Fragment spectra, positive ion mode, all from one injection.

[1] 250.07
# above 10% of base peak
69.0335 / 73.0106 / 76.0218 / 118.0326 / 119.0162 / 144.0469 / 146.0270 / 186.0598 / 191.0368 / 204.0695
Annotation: Low-mass fragments fit 69.0335 C4H5O+. tR 10.7 min.

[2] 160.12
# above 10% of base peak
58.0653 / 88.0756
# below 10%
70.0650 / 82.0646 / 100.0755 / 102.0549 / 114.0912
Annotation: Low-mass fragments fit 102.0549 C4H8NO2+, 100.0755 C5H10NO+, 88.0756 C4H10NO+. tR 10.7 min.

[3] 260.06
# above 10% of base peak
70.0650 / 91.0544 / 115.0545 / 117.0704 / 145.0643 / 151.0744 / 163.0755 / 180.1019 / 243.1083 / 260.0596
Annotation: Low-mass fragments fit 145.0643 C10H9O+, 115.0545 C9H7+, 91.0544 C7H7+, 70.0650 C4H8N+. Often a marker: 91.0544 (benzyl or tropylium), 70.0650 (proline immonium); isomers are possible. tR 10.7 min.

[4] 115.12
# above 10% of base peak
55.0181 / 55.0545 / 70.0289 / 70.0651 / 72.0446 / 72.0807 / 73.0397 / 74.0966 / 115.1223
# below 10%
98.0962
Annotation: Unknown. tR 10.7 min.

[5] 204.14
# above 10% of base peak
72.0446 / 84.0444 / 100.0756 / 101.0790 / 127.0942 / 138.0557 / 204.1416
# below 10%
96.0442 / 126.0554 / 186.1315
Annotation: Low-mass fragments fit 100.0756 C5H10NO+, 96.0442 C5H6NO+, 84.0444 C4H6NO+, 72.0446 C3H6NO+. tR 10.6 min.

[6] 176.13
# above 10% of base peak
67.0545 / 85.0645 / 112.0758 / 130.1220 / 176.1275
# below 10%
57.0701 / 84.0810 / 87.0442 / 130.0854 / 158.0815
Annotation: Low-mass fragments fit 87.0442 C4H7O2+, 84.0810 C5H10N+, 57.0701 C4H9+. Often a marker: 84.0810 (lysine or pipecolate immonium); isomers are possible. tR 10.8 min.

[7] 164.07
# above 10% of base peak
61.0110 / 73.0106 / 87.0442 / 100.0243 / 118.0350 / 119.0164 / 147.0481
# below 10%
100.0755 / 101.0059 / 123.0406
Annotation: Low-mass fragments fit 100.0755 C5H10NO+, 87.0442 C4H7O2+. tR 10.6 min.

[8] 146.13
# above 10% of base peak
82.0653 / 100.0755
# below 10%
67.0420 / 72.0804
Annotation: Low-mass fragments fit 100.0755 C5H10NO+. tR 10.7 min.

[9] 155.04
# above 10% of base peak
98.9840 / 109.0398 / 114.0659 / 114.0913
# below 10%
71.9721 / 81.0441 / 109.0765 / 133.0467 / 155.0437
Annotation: No confident match or formula. tR 10.7 min.

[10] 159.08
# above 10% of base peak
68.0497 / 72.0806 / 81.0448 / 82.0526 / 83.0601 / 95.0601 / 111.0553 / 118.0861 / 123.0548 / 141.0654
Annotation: No confident match or formula. tR 10.7 min.

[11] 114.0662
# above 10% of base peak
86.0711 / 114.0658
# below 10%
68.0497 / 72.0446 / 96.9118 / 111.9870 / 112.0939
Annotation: Low-mass fragments fit 86.0711 C3H8N3+, 72.0446 C3H6NO+, 68.0497 C4H6N+. tR 10.6 min.

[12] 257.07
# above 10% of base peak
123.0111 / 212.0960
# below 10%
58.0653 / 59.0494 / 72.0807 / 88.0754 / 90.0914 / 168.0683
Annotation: Low-mass fragments fit 72.0807 C4H10N+, 58.0653 C3H8N+. tR 10.7 min.

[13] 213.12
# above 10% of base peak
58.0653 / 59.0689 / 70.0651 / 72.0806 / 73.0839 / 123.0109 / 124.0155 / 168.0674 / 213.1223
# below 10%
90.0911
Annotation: Low-mass fragments fit 90.0911 C4H12NO+, 72.0806 C4H10N+, 70.0651 C4H8N+, 58.0653 C3H8N+. Often a marker: 70.0651 (proline immonium); isomers are possible. tR 10.7 min.

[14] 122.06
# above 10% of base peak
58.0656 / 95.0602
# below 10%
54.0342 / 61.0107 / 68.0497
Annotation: Low-mass fragments fit 68.0497 C4H6N+, 58.0656 C3H8N+. tR 10.7 min.

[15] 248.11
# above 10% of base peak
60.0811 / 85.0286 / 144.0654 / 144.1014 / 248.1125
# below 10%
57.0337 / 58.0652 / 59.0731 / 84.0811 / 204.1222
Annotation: Low-mass fragments fit 84.0811 C5H10N+, 60.0811 C3H10N+, 58.0652 C3H8N+. tR 10.7 min.

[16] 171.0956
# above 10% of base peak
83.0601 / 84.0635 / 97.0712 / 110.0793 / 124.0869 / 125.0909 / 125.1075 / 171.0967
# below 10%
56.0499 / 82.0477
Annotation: Composition C7H12N3O2+; not identified further. The selected precursor is its M+1 isotope peak. tR 10.7 min.

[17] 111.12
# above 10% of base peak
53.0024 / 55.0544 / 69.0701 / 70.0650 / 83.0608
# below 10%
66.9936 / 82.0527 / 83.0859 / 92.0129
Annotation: Unknown. tR 10.6 min.

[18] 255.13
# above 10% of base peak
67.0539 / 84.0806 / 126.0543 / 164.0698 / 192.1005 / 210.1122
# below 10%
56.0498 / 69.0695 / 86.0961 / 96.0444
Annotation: Low-mass fragments fit 84.0806 C5H10N+, 67.0539 C5H7+. Often a marker: 84.0806 (lysine or pipecolate immonium); isomers are possible. tR 10.6 min.

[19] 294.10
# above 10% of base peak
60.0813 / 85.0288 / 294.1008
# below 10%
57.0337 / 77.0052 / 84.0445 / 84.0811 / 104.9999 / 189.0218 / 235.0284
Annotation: Low-mass fragments fit 85.0288 C4H5O2+. Often a marker: 85.0288 (the acylcarnitine marker); isomers are possible. tR 10.7 min.

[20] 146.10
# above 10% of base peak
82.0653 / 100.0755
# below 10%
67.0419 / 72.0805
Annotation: Unassigned. tR 10.7 min.

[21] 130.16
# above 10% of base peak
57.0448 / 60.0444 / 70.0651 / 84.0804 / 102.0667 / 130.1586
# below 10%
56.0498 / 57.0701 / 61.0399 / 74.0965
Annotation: Low-mass fragments fit 74.0965 C4H12N+. tR 10.7 min.

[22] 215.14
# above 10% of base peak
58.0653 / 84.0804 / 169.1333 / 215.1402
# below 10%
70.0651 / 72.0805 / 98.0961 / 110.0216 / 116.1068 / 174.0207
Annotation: Low-mass fragments fit 169.1333 C9H17N2O+, 84.0804 C5H10N+, 72.0805 C4H10N+, 70.0651 C4H8N+, 58.0653 C3H8N+. Often a marker: 84.0804 (lysine or pipecolate immonium), 70.0651 (proline immonium); isomers are possible. tR 10.6 min.

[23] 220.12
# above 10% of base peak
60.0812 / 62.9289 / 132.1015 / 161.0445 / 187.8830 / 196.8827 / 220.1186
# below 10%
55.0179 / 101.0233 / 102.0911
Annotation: Low-mass fragments fit 161.0445 C6H9O5+, 102.0911 C5H12NO+, 60.0812 C3H10N+, 55.0179 C3H3O+. tR 10.7 min.

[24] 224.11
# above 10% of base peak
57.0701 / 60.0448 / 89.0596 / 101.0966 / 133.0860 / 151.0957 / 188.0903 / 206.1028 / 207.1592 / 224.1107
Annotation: Low-mass fragments fit 60.0448 C2H6NO+, 57.0701 C4H9+. tR 10.7 min.

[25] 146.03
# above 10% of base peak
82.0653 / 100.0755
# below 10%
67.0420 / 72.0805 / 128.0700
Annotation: No annotation. tR 10.7 min.

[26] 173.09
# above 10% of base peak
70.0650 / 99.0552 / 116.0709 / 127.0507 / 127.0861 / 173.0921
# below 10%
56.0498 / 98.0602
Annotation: Low-mass fragments fit 127.0861 C6H11N2O+, 99.0552 C4H7N2O+, 70.0650 C4H8N+. Often a marker: 70.0650 (proline immonium); isomers are possible. tR 10.8 min.

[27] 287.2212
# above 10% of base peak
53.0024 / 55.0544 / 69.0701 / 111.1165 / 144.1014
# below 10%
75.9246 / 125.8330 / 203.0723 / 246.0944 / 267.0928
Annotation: Low-mass fragments fit 111.1165 C8H15+, 69.0701 C5H9+, 55.0544 C4H7+. tR 10.7 min.

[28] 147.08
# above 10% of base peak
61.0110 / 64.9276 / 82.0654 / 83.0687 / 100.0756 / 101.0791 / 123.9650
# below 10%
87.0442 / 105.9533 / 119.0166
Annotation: Reads as inorganic or metal-containing ion. A better scan would help confirm this. tR 10.8 min.

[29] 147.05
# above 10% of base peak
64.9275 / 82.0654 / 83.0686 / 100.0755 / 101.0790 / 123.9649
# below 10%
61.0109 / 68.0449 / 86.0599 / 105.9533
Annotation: Not annotated. tR 10.7 min.

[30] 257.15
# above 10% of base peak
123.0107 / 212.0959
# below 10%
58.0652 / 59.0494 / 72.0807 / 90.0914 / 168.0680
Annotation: Low-mass fragments fit 90.0914 C4H12NO+, 72.0807 C4H10N+, 58.0652 C3H8N+. tR 10.8 min.

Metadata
Source: Homo sapiens
Acquired on: Q Exactive
Extract: chloroform/methanol/water (1:3:1)
Material: urine
Clinical group: resistant hypertension patients
Smoking: ExSmoker
Method: pHILIC, Q Exactive, positive mode MS/MS
Dataset: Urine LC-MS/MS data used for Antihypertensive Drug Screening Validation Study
Tags: urine, drug screening, metabolomics, antihypertensives, human, metabolism
